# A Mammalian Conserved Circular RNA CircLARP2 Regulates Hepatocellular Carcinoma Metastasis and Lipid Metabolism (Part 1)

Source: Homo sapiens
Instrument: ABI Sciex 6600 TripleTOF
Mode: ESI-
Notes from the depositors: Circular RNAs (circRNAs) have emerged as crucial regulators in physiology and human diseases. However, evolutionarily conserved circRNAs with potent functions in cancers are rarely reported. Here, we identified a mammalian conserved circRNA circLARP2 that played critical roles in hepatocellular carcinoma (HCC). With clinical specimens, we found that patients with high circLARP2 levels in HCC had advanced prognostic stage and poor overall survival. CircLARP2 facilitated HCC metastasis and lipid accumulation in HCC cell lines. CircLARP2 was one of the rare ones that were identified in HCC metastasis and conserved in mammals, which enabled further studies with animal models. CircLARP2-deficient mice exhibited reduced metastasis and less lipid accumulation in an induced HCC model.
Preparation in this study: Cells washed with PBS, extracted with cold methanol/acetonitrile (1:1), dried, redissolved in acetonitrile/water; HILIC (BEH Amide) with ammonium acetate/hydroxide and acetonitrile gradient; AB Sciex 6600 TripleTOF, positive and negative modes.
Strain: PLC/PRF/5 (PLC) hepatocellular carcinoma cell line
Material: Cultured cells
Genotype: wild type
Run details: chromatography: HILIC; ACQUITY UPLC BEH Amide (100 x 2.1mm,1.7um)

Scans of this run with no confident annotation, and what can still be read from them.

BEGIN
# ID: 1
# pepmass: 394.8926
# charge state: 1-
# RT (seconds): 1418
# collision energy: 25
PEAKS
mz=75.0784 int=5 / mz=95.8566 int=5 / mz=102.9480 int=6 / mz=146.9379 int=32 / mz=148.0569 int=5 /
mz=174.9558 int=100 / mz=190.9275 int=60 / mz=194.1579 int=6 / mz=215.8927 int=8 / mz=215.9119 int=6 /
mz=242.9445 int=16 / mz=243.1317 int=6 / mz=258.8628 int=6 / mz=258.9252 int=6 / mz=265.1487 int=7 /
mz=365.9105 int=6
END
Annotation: Reads as inorganic or metal-containing ion. Estimated probability 0.80.

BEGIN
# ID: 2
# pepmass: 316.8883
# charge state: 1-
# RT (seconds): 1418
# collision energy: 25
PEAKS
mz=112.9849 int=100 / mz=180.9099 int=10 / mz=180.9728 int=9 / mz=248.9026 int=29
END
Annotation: Reads as inorganic or metal-containing ion. Estimated probability 0.80. The spectrum may be mixed.

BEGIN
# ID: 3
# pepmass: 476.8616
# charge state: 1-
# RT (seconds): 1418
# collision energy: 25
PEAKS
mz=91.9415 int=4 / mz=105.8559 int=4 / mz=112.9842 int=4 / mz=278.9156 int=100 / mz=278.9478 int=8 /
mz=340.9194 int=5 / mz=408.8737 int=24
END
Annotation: Reads as inorganic or metal-containing ion. Estimated probability 0.80.

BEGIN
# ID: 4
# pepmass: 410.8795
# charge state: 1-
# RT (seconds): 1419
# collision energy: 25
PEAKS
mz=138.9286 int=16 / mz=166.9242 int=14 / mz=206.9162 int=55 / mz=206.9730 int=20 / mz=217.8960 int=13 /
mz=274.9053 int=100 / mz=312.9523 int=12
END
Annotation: Reads as inorganic or metal-containing ion. Estimated probability 0.80.

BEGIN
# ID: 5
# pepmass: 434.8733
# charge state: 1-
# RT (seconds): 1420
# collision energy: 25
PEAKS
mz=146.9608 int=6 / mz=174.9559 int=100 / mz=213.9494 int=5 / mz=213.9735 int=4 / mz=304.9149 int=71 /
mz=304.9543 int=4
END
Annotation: Reads as inorganic or metal-containing ion. Estimated probability 0.80.

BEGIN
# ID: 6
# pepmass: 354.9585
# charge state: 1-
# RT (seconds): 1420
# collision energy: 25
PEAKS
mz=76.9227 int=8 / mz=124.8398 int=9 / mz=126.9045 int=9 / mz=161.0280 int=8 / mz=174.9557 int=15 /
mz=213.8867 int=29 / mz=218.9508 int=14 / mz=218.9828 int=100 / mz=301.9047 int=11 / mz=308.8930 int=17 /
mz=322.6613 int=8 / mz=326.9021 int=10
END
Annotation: Reads as inorganic or metal-containing ion. Estimated probability 0.80.

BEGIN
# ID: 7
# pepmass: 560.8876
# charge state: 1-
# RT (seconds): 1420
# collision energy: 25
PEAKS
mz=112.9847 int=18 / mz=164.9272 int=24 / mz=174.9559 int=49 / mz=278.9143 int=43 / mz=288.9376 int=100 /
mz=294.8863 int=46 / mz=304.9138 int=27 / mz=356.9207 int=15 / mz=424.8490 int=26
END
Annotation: Reads as inorganic or metal-containing ion. Estimated probability 0.80.

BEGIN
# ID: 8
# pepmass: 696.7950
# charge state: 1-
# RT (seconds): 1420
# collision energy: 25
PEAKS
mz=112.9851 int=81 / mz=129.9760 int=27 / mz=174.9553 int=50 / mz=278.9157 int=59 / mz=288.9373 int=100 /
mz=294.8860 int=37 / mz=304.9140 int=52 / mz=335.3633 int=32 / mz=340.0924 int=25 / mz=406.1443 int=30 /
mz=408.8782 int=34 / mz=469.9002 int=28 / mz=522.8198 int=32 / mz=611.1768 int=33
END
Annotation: Reads as inorganic or metal-containing ion. Estimated probability 0.80.
